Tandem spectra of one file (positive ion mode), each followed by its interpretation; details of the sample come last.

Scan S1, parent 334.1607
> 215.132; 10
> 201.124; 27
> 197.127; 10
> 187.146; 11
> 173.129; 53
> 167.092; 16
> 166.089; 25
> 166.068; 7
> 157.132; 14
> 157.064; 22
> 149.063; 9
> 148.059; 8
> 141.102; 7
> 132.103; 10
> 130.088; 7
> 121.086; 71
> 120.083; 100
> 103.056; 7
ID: Low-mass fragments fit 130.088 C6H12NO2+, 121.086 C5H13O3+. Formula: undetermined. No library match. Eluted at 0.5 min.

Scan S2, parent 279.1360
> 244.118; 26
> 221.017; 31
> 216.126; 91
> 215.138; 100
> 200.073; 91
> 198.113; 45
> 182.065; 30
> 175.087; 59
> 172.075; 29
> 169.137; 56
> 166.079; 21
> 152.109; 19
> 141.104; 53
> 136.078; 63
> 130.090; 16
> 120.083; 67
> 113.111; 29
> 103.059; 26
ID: Tentative composition C14H19N2O4+. This scan alone may not settle the call. Estimated probability 0.72. Eluted at 0.7 min.
Peak formulas, by exact mass: 200.073: C12H10NO2+ loss of C2H9NO2 | 198.113: C10H16NO3+ loss of C4H3NO | 175.087: C10H11N2O+ | 172.075: C11H10NO+ | 152.109: C9H14NO+ | 141.104: C7H13N2O+ | 136.078: C8H10NO+ | 120.083: C8H10N+
Structure candidates for C14H18N2O4 [M+H]+, most likely first: tyrosyl-proline, NC(Cc1ccc(O)cc1)C(=O)N1CCCC1C(=O)O: 0.33 | something else: 0.67

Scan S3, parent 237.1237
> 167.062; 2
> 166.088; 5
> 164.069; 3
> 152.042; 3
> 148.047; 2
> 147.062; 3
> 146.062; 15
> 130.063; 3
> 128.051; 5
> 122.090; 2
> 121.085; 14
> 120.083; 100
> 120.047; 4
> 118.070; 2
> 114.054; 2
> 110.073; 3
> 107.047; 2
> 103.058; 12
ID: Tentative composition C12H17N2O3+. This scan alone may not settle the call. Some main peaks are unassigned, so the spectrum may be mixed. Eluted at 0.7 min.

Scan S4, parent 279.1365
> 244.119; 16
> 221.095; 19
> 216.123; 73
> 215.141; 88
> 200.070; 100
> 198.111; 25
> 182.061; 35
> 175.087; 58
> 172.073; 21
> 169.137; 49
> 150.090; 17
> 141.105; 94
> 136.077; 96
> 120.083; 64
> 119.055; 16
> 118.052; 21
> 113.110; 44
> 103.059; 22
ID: Tentative composition C14H19N2O4+. This scan alone may not settle the call. Eluted at 0.7 min.

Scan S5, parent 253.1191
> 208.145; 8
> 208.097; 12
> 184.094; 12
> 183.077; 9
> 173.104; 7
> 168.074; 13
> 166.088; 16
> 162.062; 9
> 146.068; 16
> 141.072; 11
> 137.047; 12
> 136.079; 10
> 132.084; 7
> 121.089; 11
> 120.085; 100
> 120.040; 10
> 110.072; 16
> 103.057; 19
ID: Tentative composition C12H17N2O4+. This scan alone may not settle the call. Some main peaks are unassigned, so the spectrum may be mixed. Eluted at 1.0 min.

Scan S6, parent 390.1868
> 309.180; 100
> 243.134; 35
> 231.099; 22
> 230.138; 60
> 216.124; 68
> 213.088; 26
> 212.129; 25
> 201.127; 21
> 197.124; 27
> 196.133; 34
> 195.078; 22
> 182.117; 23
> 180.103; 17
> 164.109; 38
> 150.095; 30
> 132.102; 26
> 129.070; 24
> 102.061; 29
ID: Formula: undetermined. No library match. Eluted at 1.0 min.

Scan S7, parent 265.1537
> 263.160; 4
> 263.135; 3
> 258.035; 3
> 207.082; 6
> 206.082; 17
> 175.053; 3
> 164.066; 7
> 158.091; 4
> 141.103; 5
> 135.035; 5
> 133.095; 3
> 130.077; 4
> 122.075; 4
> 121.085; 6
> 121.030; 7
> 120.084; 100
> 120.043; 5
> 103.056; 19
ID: Composition C14H21N2O3+; not identified further. Some main peaks are unassigned, so the spectrum may be mixed. Eluted at 1.3 min.

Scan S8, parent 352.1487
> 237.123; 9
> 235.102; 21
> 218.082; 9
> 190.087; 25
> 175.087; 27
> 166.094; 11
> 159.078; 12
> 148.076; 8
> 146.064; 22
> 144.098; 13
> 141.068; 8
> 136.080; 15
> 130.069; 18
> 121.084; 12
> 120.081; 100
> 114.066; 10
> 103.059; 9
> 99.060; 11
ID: Likely formula C16H21N3O6 ([M+H]+, ion C16H22N3O6+). Estimated probability 0.76. Eluted at 1.3 min.
Peak formulas, by exact mass: 237.123: C12H17N2O3+ | 218.082: C12H12NO3+ | 190.087: C11H12NO2+ | 175.087: C10H11N2O+ | 159.078: C6H11N2O3+ | 148.076: C9H10NO+ | 141.068: C11H9+ | 120.081: C8H10N+ | 114.066: C4H8N3O+
Structure candidates for C16H21N3O6 [M+H]+, most likely first: Asp-Phe-Ala, CC(NC(=O)C(Cc1ccccc1)NC(=O)C(N)CC(=O)O)C(=O)O: 0.20 | Phe-Asp-Ala, CC(NC(=O)C(CC(=O)O)NC(=O)C(N)Cc1ccccc1)C(=O)O: 0.11 | Asp-Ala-Phe, CC(NC(=O)C(N)CC(=O)O)C(=O)NC(Cc1ccccc1)C(=O)O: 0.10 | Ala-Asp-Phe, CC(N)C(=O)NC(CC(=O)O)C(=O)NC(Cc1ccccc1)C(=O)O: 0.05 | something else: 0.54

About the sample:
Source given for the study: animalia
Acquired on: maXis
Preparation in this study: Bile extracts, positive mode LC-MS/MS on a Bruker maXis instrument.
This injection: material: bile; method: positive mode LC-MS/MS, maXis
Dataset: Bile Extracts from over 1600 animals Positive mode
